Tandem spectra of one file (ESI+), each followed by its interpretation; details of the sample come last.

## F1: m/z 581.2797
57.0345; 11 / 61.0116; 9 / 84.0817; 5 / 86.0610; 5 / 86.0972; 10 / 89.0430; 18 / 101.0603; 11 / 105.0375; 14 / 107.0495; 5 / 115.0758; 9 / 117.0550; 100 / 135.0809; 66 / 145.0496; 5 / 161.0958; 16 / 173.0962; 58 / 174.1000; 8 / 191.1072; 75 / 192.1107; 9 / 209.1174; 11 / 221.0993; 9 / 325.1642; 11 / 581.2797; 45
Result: By mass alone: 135.0809 C9H11O+, 117.0550 C5H9O3+, 115.0758 C6H11O2+, 101.0603 C5H9O2+, 86.0972 C5H12N+. Elutes at 5.3 min.

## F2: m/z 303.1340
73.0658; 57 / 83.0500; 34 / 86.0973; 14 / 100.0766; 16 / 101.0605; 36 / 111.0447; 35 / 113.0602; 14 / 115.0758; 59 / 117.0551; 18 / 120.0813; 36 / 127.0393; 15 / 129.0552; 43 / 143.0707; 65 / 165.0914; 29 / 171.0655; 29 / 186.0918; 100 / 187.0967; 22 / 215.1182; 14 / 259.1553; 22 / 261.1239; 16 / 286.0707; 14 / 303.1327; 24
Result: Tentative composition C16H19N2O4+. The call may need more than this one scan. Confidence 0.53. Elutes at 5.2 min.
Annotated peaks: 73.0658 C4H9O+; 83.0500 C5H7O+; 86.0973 C5H12N+; 100.0766 C5H10NO+; 101.0605 C5H9O2+; 111.0447 C6H7O2+; 113.0602 C6H9O2+; 115.0758 C6H11O2+; 117.0551 C5H9O3+; 120.0813 C8H10N+; 127.0393 C6H7O3+; 129.0552 C6H9O3+; 165.0914 C10H13O2+; 171.0655 C8H11O4+; 186.0918 C12H12NO+; 215.1182 C13H15N2O+ (loss of C3H4O3); 261.1239 C14H17N2O3+ (loss of C2H2O); 303.1327 precursor

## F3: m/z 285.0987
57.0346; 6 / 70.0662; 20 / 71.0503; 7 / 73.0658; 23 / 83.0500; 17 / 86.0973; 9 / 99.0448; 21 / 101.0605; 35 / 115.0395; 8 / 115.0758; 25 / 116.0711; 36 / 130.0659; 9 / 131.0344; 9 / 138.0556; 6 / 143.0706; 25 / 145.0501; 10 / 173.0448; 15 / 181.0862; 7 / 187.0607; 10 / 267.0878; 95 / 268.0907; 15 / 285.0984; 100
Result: By mass alone: 145.0501 C6H9O4+, 138.0556 C7H8NO2+, 131.0344 C5H7O4+, 130.0659 C9H8N+, 116.0711 C5H10NO2+, 115.0758 C6H11O2+, 115.0395 C5H7O3+, 101.0605 C5H9O2+, 99.0448 C5H7O2+, 83.0500 C5H7O+. Ranked ion formulas (unconfirmed): C14H13N4O3+ 0.16. Elutes at 5.2 min.

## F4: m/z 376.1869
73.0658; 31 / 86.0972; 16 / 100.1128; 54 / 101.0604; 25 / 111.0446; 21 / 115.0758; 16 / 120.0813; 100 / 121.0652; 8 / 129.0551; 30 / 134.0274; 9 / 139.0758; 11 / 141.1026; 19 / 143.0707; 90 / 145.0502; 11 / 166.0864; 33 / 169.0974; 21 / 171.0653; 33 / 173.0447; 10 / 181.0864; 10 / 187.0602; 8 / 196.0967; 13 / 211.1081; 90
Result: Ranked ion formulas (unconfirmed): C19H26N3O5+ 0.61. Top candidate: [M+H]+ of C19H25N3O5. If C19H26N3O5+: assigned ions: 211.1081 C10H15N2O3+, 196.0967 C10H14NO3+, 187.0602 C8H11O5+, 181.0864 C10H13O3+, 173.0447 C7H9O5+, 171.0653 C8H11O4+, 169.0974 C8H13N2O2+, 166.0864 C9H12NO2+, 145.0502 C6H9O4+, 141.1026 C7H13N2O+, 139.0758 C8H11O2+, 129.0551 C6H9O3+, 121.0652 C8H9O+, 120.0813 C8H10N+, 115.0758 C6H11O2+, 111.0446 C6H7O2+, 101.0604 C5H9O2+, 100.1128 C6H14N+, 86.0972 C5H12N+, 73.0658 C4H9O+. Elutes at 5.1 min.

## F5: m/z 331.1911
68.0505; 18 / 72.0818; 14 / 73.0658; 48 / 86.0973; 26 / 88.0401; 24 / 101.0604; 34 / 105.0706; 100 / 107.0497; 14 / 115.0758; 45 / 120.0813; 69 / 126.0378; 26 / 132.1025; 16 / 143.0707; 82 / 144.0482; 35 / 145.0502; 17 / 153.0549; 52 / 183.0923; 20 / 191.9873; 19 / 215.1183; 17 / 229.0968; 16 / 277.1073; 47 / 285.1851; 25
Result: By mass alone: 153.0549 C8H9O3+, 132.1025 C6H14NO2+, 120.0813 C8H10N+, 115.0758 C6H11O2+, 107.0497 C7H7O+, 105.0706 C8H9+, 101.0604 C5H9O2+, 88.0401 C3H6NO2+, 86.0973 C5H12N+. Possible markers: 120.0813 (phenylalanine immonium), 86.0973 (leucine or isoleucine immonium). Elutes at 5.1 min.

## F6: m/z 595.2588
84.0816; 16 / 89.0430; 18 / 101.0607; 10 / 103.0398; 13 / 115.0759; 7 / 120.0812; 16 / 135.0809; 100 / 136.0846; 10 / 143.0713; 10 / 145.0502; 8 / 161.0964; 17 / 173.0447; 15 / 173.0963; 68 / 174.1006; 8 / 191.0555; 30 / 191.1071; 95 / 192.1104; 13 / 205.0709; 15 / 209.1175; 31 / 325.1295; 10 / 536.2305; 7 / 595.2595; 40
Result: By mass alone: 145.0502 C6H9O4+, 135.0809 C9H11O+, 120.0812 C8H10N+, 115.0759 C6H11O2+, 103.0398 C4H7O3+, 101.0607 C5H9O2+, 84.0816 C5H10N+. Possible markers: 120.0812 (phenylalanine immonium), 84.0816 (lysine or pipecolate immonium). Elutes at 5.0 min.

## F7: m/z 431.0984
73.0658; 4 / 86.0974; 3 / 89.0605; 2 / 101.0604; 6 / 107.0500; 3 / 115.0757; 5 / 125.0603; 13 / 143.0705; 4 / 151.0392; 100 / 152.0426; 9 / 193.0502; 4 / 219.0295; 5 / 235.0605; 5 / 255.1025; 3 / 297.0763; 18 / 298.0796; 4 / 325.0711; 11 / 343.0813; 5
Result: By mass alone: 125.0603 C7H9O2+, 101.0604 C5H9O2+. Ranked ion formulas (unconfirmed): C22H15N4O6+ 0.26. Elutes at 5.2 min.

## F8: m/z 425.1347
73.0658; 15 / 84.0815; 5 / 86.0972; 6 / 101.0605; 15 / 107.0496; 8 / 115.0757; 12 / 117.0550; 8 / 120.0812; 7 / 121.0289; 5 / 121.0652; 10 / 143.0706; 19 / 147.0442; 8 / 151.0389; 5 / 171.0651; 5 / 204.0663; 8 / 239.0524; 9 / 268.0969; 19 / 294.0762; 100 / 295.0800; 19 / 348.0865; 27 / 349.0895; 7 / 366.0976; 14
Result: By mass alone: 121.0652 C8H9O+, 120.0812 C8H10N+, 117.0550 C5H9O3+, 115.0757 C6H11O2+, 107.0496 C7H7O+, 101.0605 C5H9O2+, 86.0972 C5H12N+. Ranked ion formulas (unconfirmed): C22H21N2O7+ 0.12. Elutes at 5.1 min.

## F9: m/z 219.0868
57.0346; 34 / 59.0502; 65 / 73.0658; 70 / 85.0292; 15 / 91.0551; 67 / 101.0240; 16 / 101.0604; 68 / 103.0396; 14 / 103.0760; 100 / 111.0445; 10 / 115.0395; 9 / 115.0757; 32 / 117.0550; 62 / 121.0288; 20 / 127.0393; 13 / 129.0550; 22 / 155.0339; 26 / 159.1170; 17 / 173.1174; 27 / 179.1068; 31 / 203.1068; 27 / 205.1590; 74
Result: Neutral losses: C6H10O5 to 57.0346. By mass alone: 129.0550 C6H9O3+, 127.0393 C6H7O3+, 117.0550 C5H9O3+, 115.0757 C6H11O2+, 115.0395 C5H7O3+, 111.0445 C6H7O2+, 103.0760 C5H11O2+, 103.0396 C4H7O3+, 101.0604 C5H9O2+, 101.0240 C4H5O3+, 85.0292 C4H5O2+. Elutes at 5.1 min.

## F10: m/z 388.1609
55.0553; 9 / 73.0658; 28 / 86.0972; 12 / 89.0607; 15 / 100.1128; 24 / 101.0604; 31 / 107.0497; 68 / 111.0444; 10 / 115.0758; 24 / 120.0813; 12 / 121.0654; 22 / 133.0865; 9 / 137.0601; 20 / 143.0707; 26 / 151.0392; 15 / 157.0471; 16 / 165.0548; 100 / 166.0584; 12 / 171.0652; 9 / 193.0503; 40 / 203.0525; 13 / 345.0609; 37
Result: By mass alone: 133.0865 C6H13O3+, 121.0654 C8H9O+, 120.0813 C8H10N+, 115.0758 C6H11O2+, 111.0444 C6H7O2+, 107.0497 C7H7O+, 101.0604 C5H9O2+, 100.1128 C6H14N+, 86.0972 C5H12N+. Ranked ion formulas (unconfirmed): C17H26NO9+ 0.16; C14H28N3NaO6P+ 0.15. Elutes at 5.3 min.

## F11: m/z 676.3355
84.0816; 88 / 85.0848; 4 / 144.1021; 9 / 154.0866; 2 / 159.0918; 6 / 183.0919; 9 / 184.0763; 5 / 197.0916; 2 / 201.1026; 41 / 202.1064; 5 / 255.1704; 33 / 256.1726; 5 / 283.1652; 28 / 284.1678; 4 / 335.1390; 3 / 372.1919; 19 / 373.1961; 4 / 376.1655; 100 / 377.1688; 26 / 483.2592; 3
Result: By mass alone: 159.0918 C10H11N2+, 84.0816 C5H10N+. Possible markers: 84.0816 (lysine or pipecolate immonium). Elutes at 5.1 min.

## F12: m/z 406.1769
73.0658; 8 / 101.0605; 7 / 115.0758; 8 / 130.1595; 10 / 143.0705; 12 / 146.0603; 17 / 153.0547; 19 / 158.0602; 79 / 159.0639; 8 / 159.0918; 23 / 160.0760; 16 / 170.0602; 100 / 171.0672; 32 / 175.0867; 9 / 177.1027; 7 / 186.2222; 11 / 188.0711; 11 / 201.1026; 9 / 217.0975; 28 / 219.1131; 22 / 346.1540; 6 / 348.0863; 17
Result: By mass alone: 171.0672 C9H7N4+, 159.0918 C10H11N2+, 130.1595 C8H20N+, 115.0758 C6H11O2+, 101.0605 C5H9O2+. Possible markers: 159.0918 (tryptophan immonium). Elutes at 5.1 min.

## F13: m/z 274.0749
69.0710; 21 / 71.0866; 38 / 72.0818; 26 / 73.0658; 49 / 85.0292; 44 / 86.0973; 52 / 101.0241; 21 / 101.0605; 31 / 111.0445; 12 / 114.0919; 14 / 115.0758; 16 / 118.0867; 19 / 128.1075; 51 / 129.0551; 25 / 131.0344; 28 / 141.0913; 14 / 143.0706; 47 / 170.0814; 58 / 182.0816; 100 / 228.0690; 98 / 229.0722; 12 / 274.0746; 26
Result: Ranked ion formulas (unconfirmed): C11H16NO5S+ 0.53. Top candidate: [M+H]+ of C11H15NO5S. If C11H16NO5S+: fragments: 228.0690 C10H14NO3S+, 182.0816 C9H12NO3+, 170.0814 C8H12NO3+, 141.0913 C8H13O2+, 131.0344 C5H7O4+, 129.0551 C6H9O3+, 128.1075 C7H14NO+, 118.0867 C5H12NO2+, 115.0758 C6H11O2+, 114.0919 C6H12NO+, 111.0445 C6H7O2+, 101.0605 C5H9O2+, 101.0241 C4H5O3+, 86.0973 C5H12N+, 85.0292 C4H5O2+, 73.0658 C4H9O+, 72.0818 C4H10N+, 71.0866 C5H11+, 69.0710 C5H9+. Elutes at 5.2 min.

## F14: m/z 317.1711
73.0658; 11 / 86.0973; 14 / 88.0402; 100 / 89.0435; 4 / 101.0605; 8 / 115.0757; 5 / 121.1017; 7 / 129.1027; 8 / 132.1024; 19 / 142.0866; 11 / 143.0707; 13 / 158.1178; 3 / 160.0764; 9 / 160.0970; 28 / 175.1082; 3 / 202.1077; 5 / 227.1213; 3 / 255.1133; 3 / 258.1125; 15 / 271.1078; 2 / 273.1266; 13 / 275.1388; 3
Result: By mass alone: 142.0866 C7H12NO2+, 132.1024 C6H14NO2+, 129.1027 C6H13N2O+, 121.1017 C9H13+, 115.0757 C6H11O2+, 101.0605 C5H9O2+, 88.0402 C3H6NO2+, 86.0973 C5H12N+. Ranked ion formulas (unconfirmed): C14H25N2O6+ 0.09. Elutes at 5.0 min.

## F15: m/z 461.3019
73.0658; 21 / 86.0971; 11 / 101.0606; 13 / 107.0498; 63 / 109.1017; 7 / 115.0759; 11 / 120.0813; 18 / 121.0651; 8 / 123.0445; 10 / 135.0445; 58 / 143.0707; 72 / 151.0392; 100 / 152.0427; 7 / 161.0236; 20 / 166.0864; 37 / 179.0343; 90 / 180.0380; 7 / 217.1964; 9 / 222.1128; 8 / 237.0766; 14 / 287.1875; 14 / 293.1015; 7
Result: By mass alone: 123.0445 C7H7O2+, 121.0651 C8H9O+, 120.0813 C8H10N+, 115.0759 C6H11O2+, 109.1017 C8H13+, 107.0498 C7H7O+, 101.0606 C5H9O2+, 86.0971 C5H12N+. Possible markers: 120.0813 (phenylalanine immonium). Ranked ion formulas (unconfirmed): C26H41N2O5+ 0.11. Elutes at 5.1 min.

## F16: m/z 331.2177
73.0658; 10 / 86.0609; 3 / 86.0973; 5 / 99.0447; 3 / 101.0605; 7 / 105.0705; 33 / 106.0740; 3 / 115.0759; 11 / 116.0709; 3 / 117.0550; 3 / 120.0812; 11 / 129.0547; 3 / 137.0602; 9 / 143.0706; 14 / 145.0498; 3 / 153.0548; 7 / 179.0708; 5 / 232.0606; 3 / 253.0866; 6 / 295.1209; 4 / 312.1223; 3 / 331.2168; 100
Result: By mass alone: 120.0812 C8H10N+, 117.0550 C5H9O3+, 116.0709 C5H10NO2+, 115.0759 C6H11O2+, 105.0705 C8H9+, 101.0605 C5H9O2+, 99.0447 C5H7O2+, 86.0973 C5H12N+, 86.0609 C4H8NO+. Possible markers: 120.0812 (phenylalanine immonium), 86.0973 (leucine or isoleucine immonium). Elutes at 5.3 min.

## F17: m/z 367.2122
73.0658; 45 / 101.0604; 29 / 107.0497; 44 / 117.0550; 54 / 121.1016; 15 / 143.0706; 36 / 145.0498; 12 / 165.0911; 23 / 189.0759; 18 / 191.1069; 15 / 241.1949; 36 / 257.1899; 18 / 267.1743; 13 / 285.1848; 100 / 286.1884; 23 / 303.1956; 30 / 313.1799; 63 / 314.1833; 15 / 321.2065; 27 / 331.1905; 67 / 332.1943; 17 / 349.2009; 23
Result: Ion C20H31O6+, likely [M+H]+ of C20H30O6; structure open. Confidence 0.85. Elutes at 5.0 min.
Annotated peaks: 73.0658 C4H9O+; 101.0604 C5H9O2+; 107.0497 C7H7O+; 117.0550 C5H9O3+; 121.1016 C9H13+; 145.0498 C6H9O4+; 165.0911 C10H13O2+; 189.0759 C8H13O5+; 191.1069 C12H15O2+; 241.1949 C18H25+; 257.1899 C18H25O+; 267.1743 C19H23O+; 285.1848 C19H25O2+ (loss of CH6O4); 303.1956 C19H27O3+ (loss of CH2O2 + H2O); 313.1799 C20H25O3+ (loss of 3 H2O); 321.2065 C19H29O4+ (loss of CH2O2); 331.1905 C20H27O4+ (loss of 2 H2O); 349.2009 C20H29O5+ (loss of H2O)

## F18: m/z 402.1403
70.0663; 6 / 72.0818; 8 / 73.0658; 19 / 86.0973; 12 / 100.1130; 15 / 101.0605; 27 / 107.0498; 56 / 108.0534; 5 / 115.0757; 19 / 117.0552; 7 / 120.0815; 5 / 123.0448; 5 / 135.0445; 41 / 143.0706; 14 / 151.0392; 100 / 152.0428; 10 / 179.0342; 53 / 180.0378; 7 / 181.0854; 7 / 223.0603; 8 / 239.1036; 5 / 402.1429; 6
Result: Reads as metal adduct ion. Confidence 0.51. Elutes at 5.2 min.

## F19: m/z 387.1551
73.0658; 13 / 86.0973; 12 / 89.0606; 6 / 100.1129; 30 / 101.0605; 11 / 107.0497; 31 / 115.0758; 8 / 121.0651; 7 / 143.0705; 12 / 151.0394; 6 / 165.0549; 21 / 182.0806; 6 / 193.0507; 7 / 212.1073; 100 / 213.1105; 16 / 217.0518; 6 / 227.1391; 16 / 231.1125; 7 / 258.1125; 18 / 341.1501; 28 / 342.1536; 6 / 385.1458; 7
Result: Tentative composition C20H23N2O6+. Confidence 0.60. Elutes at 5.1 min.
Annotated peaks: 73.0658 C4H9O+; 86.0973 C5H12N+; 89.0606 C4H9O2+; 100.1129 C6H14N+; 101.0605 C5H9O2+; 107.0497 C7H7O+; 115.0758 C6H11O2+; 121.0651 C8H9O+; 151.0394 C8H7O3+; 165.0549 C9H9O3+; 193.0507 C10H9O4+; 212.1073 C14H14NO+; 258.1125 C15H16NO3+; 341.1501 C19H21N2O4+ (loss of CH2O2)

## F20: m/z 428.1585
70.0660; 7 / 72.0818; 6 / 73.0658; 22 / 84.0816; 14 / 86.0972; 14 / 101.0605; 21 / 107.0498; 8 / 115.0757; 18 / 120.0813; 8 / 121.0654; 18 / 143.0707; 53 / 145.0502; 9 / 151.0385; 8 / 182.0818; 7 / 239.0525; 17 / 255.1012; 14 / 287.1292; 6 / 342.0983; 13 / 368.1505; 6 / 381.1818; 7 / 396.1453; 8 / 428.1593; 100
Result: By mass alone: 145.0502 C6H9O4+, 121.0654 C8H9O+, 120.0813 C8H10N+, 115.0757 C6H11O2+, 107.0498 C7H7O+, 101.0605 C5H9O2+, 86.0972 C5H12N+, 84.0816 C5H10N+, 70.0660 C4H8N+. Possible markers: 86.0972 (leucine or isoleucine immonium), 84.0816 (lysine or pipecolate immonium). Elutes at 5.1 min.

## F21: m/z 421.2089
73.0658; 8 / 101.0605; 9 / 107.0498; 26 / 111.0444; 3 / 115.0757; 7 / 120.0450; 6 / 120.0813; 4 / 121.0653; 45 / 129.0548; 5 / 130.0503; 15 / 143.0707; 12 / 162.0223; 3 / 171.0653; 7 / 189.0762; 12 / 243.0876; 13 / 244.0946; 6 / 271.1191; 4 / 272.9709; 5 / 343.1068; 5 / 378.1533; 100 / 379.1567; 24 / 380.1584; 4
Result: By mass alone: 130.0503 C5H8NO3+, 129.0548 C6H9O3+, 121.0653 C8H9O+, 115.0757 C6H11O2+, 107.0498 C7H7O+, 101.0605 C5H9O2+. Elutes at 5.1 min.

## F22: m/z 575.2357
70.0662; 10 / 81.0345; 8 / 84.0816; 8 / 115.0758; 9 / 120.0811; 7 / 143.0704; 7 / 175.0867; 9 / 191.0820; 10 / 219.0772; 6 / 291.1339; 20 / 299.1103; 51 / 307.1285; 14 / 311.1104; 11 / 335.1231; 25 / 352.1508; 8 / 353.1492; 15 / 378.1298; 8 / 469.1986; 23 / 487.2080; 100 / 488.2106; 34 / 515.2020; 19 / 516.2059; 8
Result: By mass alone: 120.0811 C8H10N+, 115.0758 C6H11O2+, 84.0816 C5H10N+. Elutes at 5.2 min.

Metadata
Source: Fusarium fujikuroi
Instrument: Q Exactive
Study design: Fusarium fujikuroi was grown in high- or low-nitrogen ICI medium, with or without conditioned medium from Ralstonia solanacearum GMI1000 or its ralsolamycin-deficient ΔrmyA mutant. The study asks how the bacterial lipopeptide ralsolamycin changes fungal secondary metabolite production.
Material: culture extract
Medium: high-nitrogen ICI medium (60 mM NH4NO3)
Treatment: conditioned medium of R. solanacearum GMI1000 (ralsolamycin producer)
Title: Fusarium
Repository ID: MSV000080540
